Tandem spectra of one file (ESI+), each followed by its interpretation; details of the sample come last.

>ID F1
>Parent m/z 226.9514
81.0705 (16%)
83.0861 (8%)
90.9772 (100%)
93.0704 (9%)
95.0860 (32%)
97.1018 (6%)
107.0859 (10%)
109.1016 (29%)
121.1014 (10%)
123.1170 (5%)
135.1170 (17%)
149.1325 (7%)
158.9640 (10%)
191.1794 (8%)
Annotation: Likely salt cluster ion: C3H3O6Na4+. Estimated probability 0.94. tR 9.9 min.

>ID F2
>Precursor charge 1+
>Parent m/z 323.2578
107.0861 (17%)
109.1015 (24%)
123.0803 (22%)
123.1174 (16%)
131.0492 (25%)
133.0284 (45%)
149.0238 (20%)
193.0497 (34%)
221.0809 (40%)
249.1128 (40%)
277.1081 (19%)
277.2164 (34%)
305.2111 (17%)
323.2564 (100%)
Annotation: Mass differences fit C2H6O to 277.2164. Fragments with one fitting formula: 123.1174 C9H15+, 109.1015 C8H13+, 107.0861 C8H11+. tR 9.9 min.

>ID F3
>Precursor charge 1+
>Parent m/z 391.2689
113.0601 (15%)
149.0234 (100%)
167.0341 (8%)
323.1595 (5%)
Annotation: Ion formula probably C20H39O7+. Estimated probability 0.78. tR 9.9 min.
Peak formulas, by exact mass: 113.0601 = C6H9O2+; 149.0234 = C8H5O3+; 167.0341 = C8H7O4+

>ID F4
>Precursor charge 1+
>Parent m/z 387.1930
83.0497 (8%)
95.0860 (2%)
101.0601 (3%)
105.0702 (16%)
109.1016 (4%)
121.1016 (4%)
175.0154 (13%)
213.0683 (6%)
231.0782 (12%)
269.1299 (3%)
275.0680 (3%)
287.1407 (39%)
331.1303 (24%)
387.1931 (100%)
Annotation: C21H27N2O5+; most likely C21H26N2O5 as [M+H]+. No structure assigned. Estimated probability 0.71. tR 10.0 min.
Peak formulas, by exact mass: 83.0497 = C5H7O+; 95.0860 = C7H11+; 101.0601 = C5H9O2+; 105.0702 = C8H9+; 109.1016 = C8H13+; 121.1016 = C9H13+; 231.0782 = C12H11N2O3+ (C9H16O2 lost); 269.1299 = C16H17N2O2+ (C5H10O3 lost); 275.0680 = C13H11N2O5+ (C8H16 lost); 287.1407 = C16H19N2O3+ (C5H8O2 lost); 331.1303 = C17H19N2O5+ (C4H8 lost); 387.1931 = C21H27N2O5+ precursor

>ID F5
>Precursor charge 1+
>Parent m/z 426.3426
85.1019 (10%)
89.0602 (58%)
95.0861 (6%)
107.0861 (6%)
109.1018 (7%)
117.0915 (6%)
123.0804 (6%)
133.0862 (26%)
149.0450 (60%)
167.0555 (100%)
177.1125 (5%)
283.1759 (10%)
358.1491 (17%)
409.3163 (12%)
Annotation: C21H48NO7+; most likely C21H44O7 as [M+NH4]+. No structure assigned. Class: Organooxygen compounds. A better scan would help confirm this. Estimated probability 0.83. tR 10.0 min.
Peak formulas, by exact mass: 85.1019 = C6H13+; 89.0602 = C4H9O2+; 95.0861 = C7H11+; 107.0861 = C8H11+; 109.1018 = C8H13+; 117.0915 = C6H13O2+; 123.0804 = C8H11O+; 133.0862 = C6H13O3+; 149.0450 = C5H9O5+; 167.0555 = C5H11O6+; 177.1125 = C8H17O4+; 283.1759 = C12H27O7+ (C9H21N lost); 409.3163 = C21H45O7+ (NH3 lost)
Candidates for C21H44O7 [M+NH4]+, with the chance of each: CCCCCCCCCOCCOCCOCCOCCOCCOCCO, p=0.40; not listed, p=0.60

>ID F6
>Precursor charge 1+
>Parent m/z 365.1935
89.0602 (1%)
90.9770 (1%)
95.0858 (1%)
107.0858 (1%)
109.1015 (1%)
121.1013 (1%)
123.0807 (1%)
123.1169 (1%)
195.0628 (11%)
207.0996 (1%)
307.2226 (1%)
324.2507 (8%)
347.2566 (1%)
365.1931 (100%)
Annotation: Ion formula probably C18H30NaO6+. Estimated probability 0.81. tR 10.0 min.
Peak formulas, by exact mass: 89.0602 = C4H9O2+; 95.0858 = C7H11+; 107.0858 = C8H11+; 109.1015 = C8H13+; 121.1013 = C9H13+; 123.0807 = C8H11O+; 123.1169 = C9H15+; 195.0628 = C8H12NaO4+ (C10H18O2 lost); 207.0996 = C10H16NaO3+ (C8H14O3 lost); 365.1931 = C18H30NaO6+ precursor

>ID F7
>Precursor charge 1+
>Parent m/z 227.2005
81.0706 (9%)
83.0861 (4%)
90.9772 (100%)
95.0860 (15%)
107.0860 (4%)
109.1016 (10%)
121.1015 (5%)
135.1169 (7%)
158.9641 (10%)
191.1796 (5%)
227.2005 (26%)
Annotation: C14H27O2+; most likely C14H26O2 as [M+H]+. No structure assigned. Much of the strong signal is not assigned to this ion. tR 10.0 min.

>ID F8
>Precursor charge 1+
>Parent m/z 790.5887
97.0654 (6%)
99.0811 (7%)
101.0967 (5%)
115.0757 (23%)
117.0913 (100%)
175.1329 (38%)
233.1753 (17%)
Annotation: [M+NH4]+ of C39H80O14, probably CC(O)COC(C)COC(C)COC(C)COC(C)COC(C)COC(C)COC(C)COC(C)COC(C)COC(C)COC(C)COC(C)CO. Class: Organooxygen compounds. Estimated probability 0.76. tR 10.1 min.
Peak formulas, by exact mass: 97.0654 = C6H9O+; 99.0811 = C6H11O+; 101.0967 = C6H13O+; 115.0757 = C6H11O2+; 117.0913 = C6H13O2+; 175.1329 = C9H19O3+; 233.1753 = C12H25O4+
Candidates for C39H80O14 [M+NH4]+, with the chance of each: CC(O)COC(C)COC(C)COC(C)COC(C)COC(C)COC(C)COC(C)COC(C)COC(C)COC(C)COC(C)COC(C)CO, p=0.76; not listed, p=0.24

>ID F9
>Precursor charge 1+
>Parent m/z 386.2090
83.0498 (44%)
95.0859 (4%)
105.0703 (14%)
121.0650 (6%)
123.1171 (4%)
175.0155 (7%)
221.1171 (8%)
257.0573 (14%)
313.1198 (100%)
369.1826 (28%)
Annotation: Ion formula probably C19H33NO5P+. tR 10.1 min.

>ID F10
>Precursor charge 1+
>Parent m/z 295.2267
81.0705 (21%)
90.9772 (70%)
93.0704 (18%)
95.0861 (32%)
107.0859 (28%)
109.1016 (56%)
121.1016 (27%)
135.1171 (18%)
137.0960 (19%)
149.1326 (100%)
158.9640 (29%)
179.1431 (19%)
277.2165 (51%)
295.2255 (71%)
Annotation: Mass differences fit H2O to 277.2165. Fragments with one fitting formula: 149.1326 C11H17+, 135.1171 C10H15+, 121.1016 C9H13+, 109.1016 C8H13+, 107.0859 C8H11+, 95.0861 C7H11+, 93.0704 C7H9+, 81.0705 C6H9+. tR 10.1 min.

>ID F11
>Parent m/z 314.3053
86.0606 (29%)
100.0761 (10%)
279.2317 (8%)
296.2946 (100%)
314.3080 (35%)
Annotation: C19H40NO2+; most likely C19H39NO2 as [M+H]+. No structure assigned. tR 10.1 min.

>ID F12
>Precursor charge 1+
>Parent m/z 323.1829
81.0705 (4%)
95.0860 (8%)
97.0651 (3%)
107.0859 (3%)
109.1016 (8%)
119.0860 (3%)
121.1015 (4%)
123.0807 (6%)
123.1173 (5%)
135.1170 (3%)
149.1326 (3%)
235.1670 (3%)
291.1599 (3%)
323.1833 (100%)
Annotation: Fragments with one fitting formula: 149.1326 C11H17+, 135.1170 C10H15+, 123.1173 C9H15+, 123.0807 C8H11O+, 121.1015 C9H13+, 119.0860 C9H11+, 109.1016 C8H13+, 107.0859 C8H11+, 97.0651 C6H9O+, 95.0860 C7H11+, 81.0705 C6H9+. Formula candidates: C16H28NaO5+ (score 0.11, explains 91%). tR 10.1 min.

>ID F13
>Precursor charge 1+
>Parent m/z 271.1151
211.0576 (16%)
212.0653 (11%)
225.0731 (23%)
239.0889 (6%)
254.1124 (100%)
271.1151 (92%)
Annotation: Mass differences fit C2H6O to 225.0731. tR 10.1 min.

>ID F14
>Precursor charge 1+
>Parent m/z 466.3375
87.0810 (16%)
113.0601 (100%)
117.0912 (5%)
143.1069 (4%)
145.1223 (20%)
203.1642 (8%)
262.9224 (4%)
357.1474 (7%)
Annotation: C23H48NO8+; most likely C23H44O8 as [M+NH4]+. No structure assigned. Estimated probability 0.86. tR 10.2 min.
Peak formulas, by exact mass: 87.0810 = C5H11O+; 113.0601 = C6H9O2+; 117.0912 = C6H13O2+; 143.1069 = C8H15O2+; 145.1223 = C8H17O2+; 203.1642 = C11H23O3+

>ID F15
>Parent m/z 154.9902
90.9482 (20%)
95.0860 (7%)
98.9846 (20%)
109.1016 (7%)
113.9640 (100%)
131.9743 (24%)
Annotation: Reads as inorganic or metal-containing ion. Estimated probability 0.80. tR 10.2 min.

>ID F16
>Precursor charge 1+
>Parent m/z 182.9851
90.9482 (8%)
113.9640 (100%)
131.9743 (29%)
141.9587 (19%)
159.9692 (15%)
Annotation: Reads as inorganic or metal-containing ion. Estimated probability 0.80. tR 10.2 min.

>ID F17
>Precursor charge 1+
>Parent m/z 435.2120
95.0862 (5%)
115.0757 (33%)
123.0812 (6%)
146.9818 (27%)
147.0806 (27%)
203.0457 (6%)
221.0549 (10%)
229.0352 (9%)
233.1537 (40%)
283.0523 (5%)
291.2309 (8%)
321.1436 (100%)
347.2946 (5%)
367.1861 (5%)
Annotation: C18H37NaO8P+; most likely C18H37O8P as [M+Na]+. No structure assigned. Class: Organic phosphoric acids and derivatives. Estimated probability 0.91. tR 10.2 min.
Peak formulas, by exact mass: 95.0862 = C7H11+; 115.0757 = C6H11O2+; 123.0812 = C8H11O+; 146.9818 = C2H5NaO4P+; 147.0806 = C10H11O+; 203.0457 = C6H13NaO4P+; 221.0549 = C6H15NaO5P+; 233.1537 = C15H21O2+; 291.2309 = C17H32NaO2+ (CH5O6P lost); 367.1861 = C14H33NaO7P+ (C4H4O lost)
Candidates for C18H37O8P [M+Na]+, with the chance of each: bis(2-butoxyethyl) 2-(4-oxobutoxy)ethyl phosphate, CCCCOCCOP(=O)(OCCOCCCC)OCCOCCCC=O, p=0.11; CCCCOCCOP(=O)(OCCOCCCC)OCCOC(=O)CCC (in silico), p=0.08; CCCCOCCOP(=O)(OCCOCCCC)OCCOC(=O)C(C)C (in silico), p=0.03; not listed, p=0.78

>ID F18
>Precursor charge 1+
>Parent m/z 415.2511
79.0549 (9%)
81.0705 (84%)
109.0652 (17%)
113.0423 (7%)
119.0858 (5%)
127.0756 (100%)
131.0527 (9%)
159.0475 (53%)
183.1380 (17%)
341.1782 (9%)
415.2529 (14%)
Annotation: Formula candidates: C22H39O5S+ (score 0.89, explains 84%). Top candidate: [M+H]+ of C22H38O5S. Under C22H39O5S+: main product ions: 183.1380 C11H19O2+, 159.0475 C7H11O2S+, 131.0527 C6H11OS+, 127.0756 C7H11O2+, 119.0858 C9H11+, 113.0423 C6H9S+, 109.0652 C7H9O+, 81.0705 C6H9+, 79.0549 C6H7+. tR 10.2 min.

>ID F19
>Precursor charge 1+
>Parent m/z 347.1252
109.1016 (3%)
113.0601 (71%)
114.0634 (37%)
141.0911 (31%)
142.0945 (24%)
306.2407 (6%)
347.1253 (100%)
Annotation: C20H20NaO4+; most likely C20H20O4 as [M+Na]+. No structure assigned. This ion alone may not settle the call. Estimated probability 0.87. tR 10.2 min.
Peak formulas, by exact mass: 109.1016 = C8H13+; 113.0601 = C6H9O2+; 141.0911 = C8H13O2+; 347.1253 = C20H20NaO4+ precursor

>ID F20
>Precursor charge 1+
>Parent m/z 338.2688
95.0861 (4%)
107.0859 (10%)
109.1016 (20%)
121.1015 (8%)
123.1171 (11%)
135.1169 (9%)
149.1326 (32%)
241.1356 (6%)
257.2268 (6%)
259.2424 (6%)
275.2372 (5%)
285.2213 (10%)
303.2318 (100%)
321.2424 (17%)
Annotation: C20H36NO3+; most likely C20H32O3 as [M+NH4]+. No structure assigned. tR 10.3 min.

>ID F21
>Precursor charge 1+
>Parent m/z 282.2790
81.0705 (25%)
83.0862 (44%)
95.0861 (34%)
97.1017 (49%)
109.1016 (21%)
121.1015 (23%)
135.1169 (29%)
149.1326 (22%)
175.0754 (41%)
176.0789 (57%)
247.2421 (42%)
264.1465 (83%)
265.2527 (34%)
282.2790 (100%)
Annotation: The ion is C18H36NO+. Estimated probability 1.00. tR 10.3 min.
Peak formulas, by exact mass: 81.0705 = C6H9+; 83.0862 = C6H11+ (C12H25NO lost); 95.0861 = C7H11+ (C11H25NO lost); 97.1017 = C7H13+ (C11H23NO lost); 109.1016 = C8H13+ (C10H23NO lost); 121.1015 = C9H13+ (C9H23NO lost); 135.1169 = C10H15+ (C8H21NO lost); 149.1326 = C11H17+ (C7H19NO lost); 247.2421 = C18H31+ (H2O + NH3 lost); 265.2527 = C18H33O+ (NH3 lost); 282.2790 = C18H36NO+ precursor

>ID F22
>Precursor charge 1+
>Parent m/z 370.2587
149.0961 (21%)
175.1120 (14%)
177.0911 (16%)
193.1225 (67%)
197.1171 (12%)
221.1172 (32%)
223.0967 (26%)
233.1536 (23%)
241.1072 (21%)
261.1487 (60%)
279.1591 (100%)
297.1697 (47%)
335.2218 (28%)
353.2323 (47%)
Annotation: C20H36NO5+; most likely C20H32O5 as [M+NH4]+. No structure assigned. tR 10.3 min.

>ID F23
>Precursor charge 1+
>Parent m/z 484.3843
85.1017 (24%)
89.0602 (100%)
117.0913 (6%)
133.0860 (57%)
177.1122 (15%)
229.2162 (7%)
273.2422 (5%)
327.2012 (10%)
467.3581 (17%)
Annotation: Tentatively CCCCCCCCCCOCCOCCOCCOCCOCCOCCOCCO or a related isomer (C24H50O8, [M+NH4]+). Class: Organooxygen compounds. Estimated probability 0.66. tR 10.3 min.
Peak formulas, by exact mass: 85.1017 = C6H13+; 89.0602 = C4H9O2+; 117.0913 = C6H13O2+; 133.0860 = C6H13O3+; 177.1122 = C8H17O4+; 229.2162 = C14H29O2+; 467.3581 = C24H51O8+ (NH3 lost)
Candidates for C24H50O8 [M+NH4]+, with the chance of each: CCCCCCCCCCOCCOCCOCCOCCOCCOCCOCCO, p=0.66; not listed, p=0.34

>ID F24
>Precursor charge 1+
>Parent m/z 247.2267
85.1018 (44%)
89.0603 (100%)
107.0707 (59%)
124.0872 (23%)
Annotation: Tentatively 2-(2-decoxyethoxy)ethanol, CCCCCCCCCCOCCOCCO or a related isomer (C14H30O3, [M+H]+). Class: Organooxygen compounds. Estimated probability 0.61. tR 10.4 min.
Peak formulas, by exact mass: 85.1018 = C6H13+ (C8H18O3 lost); 107.0707 = C4H11O3+ (C10H20 lost)
Candidates for C14H30O3 [M+H]+, with the chance of each: 2-(2-decoxyethoxy)ethanol, CCCCCCCCCCOCCOCCO, p=0.61; 2-[2-(8-methylnonoxy)ethoxy]ethanol, CC(C)CCCCCCCOCCOCCO, p=0.05; not listed, p=0.34

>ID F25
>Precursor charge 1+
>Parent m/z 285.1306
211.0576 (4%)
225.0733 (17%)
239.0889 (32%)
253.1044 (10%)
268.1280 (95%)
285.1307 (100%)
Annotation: C18H21OS+; most likely C18H20OS as [M+H]+. No structure assigned. Estimated probability 0.77. tR 10.4 min.
Peak formulas, by exact mass: 211.0576 = C14H11S+ (C4H10O lost); 225.0733 = C15H13S+ (C3H8O lost); 239.0889 = C16H15S+ (C2H6O lost); 253.1044 = C17H17S+ (CH4O lost); 268.1280 = C18H20S+•; 285.1307 = C18H21OS+ precursor

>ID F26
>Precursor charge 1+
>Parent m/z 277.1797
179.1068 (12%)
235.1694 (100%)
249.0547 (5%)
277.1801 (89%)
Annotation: C17H25O3+; most likely C17H24O3 as [M+H]+. No structure assigned. Estimated probability 0.74. tR 10.4 min.
Peak formulas, by exact mass: 179.1068 = C11H15O2+ (C6H10O lost); 235.1694 = C15H23O2+ (C2H2O lost); 277.1801 = C17H25O3+ precursor
Candidates for C17H24O3 [M+H]+, with the chance of each: (3,6-ditert-butyl-2-formylphenyl) acetate, CC(=O)Oc1c(C(C)(C)C)ccc(C(C)(C)C)c1C=O, p=0.09; (2,6-ditert-butyl-4-formylphenyl) acetate, CC(=O)Oc1c(C(C)(C)C)cc(C=O)cc1C(C)(C)C, p=0.04; CC(=O)OC=C1C=C(C(C)(C)C)C(=O)C(C(C)(C)C)=C1, p=0.03; not listed, p=0.84

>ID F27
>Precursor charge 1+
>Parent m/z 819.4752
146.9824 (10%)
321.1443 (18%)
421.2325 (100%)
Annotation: Ion formula probably C36H78NaO14P2+. tR 10.4 min.

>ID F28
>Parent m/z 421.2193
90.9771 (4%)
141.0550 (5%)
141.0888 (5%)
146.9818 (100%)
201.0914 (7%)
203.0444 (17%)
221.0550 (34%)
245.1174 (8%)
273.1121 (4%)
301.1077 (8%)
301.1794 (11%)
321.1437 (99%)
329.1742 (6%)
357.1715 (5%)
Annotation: Ion formula probably C21H34NaO7+. This ion alone may not settle the call. tR 10.4 min.

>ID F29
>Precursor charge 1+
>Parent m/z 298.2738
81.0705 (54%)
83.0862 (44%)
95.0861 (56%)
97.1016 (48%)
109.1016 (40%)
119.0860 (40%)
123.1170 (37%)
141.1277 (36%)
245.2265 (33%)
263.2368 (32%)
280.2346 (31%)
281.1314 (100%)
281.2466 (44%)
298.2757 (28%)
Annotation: The ion is C18H36NO2+. Class: Fatty Acyls. Estimated probability 1.00. tR 10.5 min.
Peak formulas, by exact mass: 81.0705 = C6H9+; 83.0862 = C6H11+; 95.0861 = C7H11+; 97.1016 = C7H13+; 109.1016 = C8H13+ (C10H23NO2 lost); 119.0860 = C9H11+ (C9H25NO2 lost); 123.1170 = C9H15+ (C9H21NO2 lost); 141.1277 = C9H17O+ (C9H19NO lost); 245.2265 = C18H29+ (2 H2O + NH3 lost); 298.2757 = C18H36NO2+ precursor

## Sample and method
Mass spectrometer: Q Exactive
Study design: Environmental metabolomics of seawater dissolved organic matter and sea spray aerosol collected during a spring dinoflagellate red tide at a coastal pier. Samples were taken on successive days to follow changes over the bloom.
Method: positive mode
Run type: blank
Title: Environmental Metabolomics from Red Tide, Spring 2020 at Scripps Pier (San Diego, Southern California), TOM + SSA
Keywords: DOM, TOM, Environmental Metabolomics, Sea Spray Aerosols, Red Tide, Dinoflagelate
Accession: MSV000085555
